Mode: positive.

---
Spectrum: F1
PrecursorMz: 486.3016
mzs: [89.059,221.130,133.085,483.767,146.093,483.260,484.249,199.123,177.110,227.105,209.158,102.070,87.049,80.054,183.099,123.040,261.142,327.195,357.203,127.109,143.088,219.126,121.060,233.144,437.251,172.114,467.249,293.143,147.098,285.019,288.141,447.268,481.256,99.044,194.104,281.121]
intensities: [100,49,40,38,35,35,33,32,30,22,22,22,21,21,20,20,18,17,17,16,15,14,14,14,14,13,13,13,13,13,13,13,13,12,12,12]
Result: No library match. No confident formula. Low-mass fragments fit 99.044 C5H7O2+, 89.059 C4H9O2+. Often a marker: 89.059 (polyethylene glycol unit); isomers are possible. RT = 210 s

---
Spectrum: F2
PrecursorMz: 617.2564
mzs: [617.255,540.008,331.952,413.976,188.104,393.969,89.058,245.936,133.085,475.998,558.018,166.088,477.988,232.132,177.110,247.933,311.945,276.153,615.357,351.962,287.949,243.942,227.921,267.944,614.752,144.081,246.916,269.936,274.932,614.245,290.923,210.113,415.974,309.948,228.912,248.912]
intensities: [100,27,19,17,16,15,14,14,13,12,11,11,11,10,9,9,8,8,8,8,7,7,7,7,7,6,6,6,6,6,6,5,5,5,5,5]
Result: Best ion formula, uncertain: C30H42NaO12+. This scan alone may not settle the call. RT = 208 s

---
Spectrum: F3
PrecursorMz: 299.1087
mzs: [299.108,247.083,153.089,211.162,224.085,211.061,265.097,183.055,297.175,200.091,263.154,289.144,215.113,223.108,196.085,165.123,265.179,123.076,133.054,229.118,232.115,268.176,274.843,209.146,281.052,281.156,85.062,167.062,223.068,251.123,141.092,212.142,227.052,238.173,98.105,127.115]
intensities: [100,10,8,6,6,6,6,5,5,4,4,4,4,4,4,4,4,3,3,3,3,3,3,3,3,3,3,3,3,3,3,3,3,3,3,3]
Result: Best ion formula, uncertain: C12H20NaO7+. This scan alone may not settle the call. RT = 214 s

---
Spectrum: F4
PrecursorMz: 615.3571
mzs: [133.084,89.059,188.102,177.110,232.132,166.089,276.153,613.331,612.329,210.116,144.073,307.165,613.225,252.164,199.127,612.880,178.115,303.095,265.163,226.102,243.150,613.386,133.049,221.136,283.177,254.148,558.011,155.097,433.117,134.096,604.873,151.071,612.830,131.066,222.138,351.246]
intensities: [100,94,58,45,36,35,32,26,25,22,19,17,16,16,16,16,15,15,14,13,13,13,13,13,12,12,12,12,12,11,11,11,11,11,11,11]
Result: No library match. No confident formula. Low-mass fragments fit 134.096 C9H12N+, 89.059 C4H9O2+. Often a marker: 89.059 (polyethylene glycol unit); isomers are possible. RT = 209 s

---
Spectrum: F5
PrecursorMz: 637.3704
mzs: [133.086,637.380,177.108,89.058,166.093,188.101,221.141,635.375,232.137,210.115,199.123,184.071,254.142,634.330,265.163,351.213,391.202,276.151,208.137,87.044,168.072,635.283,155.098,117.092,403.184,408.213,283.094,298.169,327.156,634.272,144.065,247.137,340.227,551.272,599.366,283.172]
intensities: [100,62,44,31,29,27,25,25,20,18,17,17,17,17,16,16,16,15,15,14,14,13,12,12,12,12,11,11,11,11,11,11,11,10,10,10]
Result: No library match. No confident formula. Low-mass fragments fit 144.065 C6H10NO3+, 133.086 C6H13O3+, 87.044 C4H7O2+. Often a marker: 133.086 (polyethylene glycol unit); isomers are possible. RT = 211 s

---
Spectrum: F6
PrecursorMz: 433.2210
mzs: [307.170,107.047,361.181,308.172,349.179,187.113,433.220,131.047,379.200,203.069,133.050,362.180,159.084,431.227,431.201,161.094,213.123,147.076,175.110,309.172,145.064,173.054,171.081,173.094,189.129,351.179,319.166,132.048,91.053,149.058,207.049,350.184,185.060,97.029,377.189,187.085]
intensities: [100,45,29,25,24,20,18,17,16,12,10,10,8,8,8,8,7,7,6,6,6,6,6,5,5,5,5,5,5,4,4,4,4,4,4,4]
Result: Best ion formula, uncertain: C24H33O7+. This scan alone may not settle the call. RT = 208 s

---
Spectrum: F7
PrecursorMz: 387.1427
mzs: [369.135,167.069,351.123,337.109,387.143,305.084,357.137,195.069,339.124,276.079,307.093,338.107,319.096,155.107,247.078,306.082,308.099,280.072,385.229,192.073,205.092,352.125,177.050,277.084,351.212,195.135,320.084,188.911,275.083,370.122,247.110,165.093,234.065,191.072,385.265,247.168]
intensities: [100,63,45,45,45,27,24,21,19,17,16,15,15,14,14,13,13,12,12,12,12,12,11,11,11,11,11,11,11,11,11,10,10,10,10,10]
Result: Best ion formula, uncertain: C21H23O7+. This scan alone may not settle the call. RT = 212 s

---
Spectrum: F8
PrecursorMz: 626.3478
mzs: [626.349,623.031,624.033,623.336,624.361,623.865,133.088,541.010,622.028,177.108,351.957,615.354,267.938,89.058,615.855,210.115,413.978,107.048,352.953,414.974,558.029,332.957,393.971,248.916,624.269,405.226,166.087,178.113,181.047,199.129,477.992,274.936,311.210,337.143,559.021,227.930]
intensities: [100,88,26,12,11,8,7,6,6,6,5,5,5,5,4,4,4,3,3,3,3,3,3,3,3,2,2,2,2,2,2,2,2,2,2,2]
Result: Best ion formula, uncertain: C30H53NNaO11+. This ion alone may not settle the call. Some main peaks are unassigned, so the spectrum may be mixed. RT = 209 s

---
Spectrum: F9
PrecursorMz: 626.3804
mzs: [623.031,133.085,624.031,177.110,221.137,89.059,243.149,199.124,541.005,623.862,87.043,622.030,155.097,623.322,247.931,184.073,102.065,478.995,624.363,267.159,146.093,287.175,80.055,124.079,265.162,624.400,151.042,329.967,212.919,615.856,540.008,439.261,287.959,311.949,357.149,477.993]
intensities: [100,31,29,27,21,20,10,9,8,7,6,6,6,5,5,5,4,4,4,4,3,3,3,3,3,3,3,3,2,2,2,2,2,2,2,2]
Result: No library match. No confident formula. Low-mass fragments fit 89.059 C4H9O2+, 87.043 C4H7O2+. Often a marker: 89.059 (polyethylene glycol unit); isomers are possible. RT = 211 s

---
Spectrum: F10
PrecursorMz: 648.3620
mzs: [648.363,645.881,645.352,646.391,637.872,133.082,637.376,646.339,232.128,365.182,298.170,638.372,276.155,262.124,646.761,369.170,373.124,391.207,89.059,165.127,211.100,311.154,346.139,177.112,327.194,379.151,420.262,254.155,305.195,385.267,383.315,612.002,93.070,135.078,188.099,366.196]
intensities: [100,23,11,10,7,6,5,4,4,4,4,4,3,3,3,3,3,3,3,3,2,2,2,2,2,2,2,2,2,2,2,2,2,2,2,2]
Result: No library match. No confident formula. Low-mass fragments fit 93.070 C7H9+, 89.059 C4H9O2+. RT = 211 s

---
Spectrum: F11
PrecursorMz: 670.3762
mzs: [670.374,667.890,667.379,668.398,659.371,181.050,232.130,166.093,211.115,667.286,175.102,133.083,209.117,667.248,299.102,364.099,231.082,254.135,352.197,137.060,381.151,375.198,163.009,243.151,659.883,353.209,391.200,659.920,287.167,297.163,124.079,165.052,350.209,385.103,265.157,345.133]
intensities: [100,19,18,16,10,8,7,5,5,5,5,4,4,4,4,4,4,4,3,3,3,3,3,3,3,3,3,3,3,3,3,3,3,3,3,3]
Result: Best ion formula, uncertain: C32H57NNaO12+. This ion alone may not settle the call. RT = 213 s

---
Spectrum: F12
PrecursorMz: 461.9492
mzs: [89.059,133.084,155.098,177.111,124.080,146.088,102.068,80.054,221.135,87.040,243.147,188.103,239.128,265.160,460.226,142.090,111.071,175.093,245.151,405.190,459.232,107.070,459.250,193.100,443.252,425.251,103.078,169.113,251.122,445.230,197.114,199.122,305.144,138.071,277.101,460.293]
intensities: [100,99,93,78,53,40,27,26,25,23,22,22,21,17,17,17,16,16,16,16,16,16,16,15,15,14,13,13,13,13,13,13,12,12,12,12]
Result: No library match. No confident formula. Low-mass fragments fit 107.070 C4H11O3+. RT = 216 s

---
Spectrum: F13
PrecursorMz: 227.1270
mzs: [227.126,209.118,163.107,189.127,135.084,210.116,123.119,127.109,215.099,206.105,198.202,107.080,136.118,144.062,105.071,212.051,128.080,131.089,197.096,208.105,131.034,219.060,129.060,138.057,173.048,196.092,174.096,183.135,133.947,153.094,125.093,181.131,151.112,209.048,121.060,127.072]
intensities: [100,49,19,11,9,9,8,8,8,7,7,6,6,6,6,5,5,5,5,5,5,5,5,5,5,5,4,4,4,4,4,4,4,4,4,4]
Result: The ion is C12H19O4+. This scan alone may not settle the call. RT = 210 s

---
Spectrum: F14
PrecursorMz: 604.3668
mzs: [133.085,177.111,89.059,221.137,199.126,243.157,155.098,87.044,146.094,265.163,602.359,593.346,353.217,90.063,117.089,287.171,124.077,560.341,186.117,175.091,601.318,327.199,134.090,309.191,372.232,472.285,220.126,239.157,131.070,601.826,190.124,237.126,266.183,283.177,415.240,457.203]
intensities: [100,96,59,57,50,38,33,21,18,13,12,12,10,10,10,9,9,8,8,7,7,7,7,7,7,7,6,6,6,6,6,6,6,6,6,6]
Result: Best ion formula, uncertain: C30H54NO11+. This scan alone may not settle the call. Estimated probability 0.89. RT = 209 s.
Fragment ions: 87.044 = C4H7O2+; 89.059 = C4H9O2+; 131.070 = C6H11O3+; 177.111 = C8H17O4+; 221.137 = C10H21O5+; 309.191 = C14H29O7+; 327.199 = C14H31O8+; 353.217 = C16H33O8+; 560.341 = C28H50NO10+ (C2H4O lost)

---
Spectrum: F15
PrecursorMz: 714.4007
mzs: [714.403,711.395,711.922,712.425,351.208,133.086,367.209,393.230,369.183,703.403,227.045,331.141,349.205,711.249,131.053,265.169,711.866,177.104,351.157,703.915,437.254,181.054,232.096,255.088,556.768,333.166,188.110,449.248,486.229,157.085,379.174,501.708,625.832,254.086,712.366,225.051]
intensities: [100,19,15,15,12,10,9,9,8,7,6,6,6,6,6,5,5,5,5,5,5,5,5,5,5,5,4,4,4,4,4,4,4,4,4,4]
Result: Best ion formula, uncertain: C34H61NNaO13+. This ion alone may not settle the call. RT = 216 s

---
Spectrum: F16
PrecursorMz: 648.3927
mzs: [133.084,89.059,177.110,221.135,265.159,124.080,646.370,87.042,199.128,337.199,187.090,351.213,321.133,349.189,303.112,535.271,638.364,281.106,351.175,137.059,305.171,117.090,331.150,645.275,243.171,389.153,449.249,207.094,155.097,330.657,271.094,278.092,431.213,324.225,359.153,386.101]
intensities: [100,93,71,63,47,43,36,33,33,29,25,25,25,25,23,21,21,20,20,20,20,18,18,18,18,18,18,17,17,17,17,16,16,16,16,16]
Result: Best ion formula, uncertain: C32H58NO12+. This scan alone may not settle the call. RT = 213 s
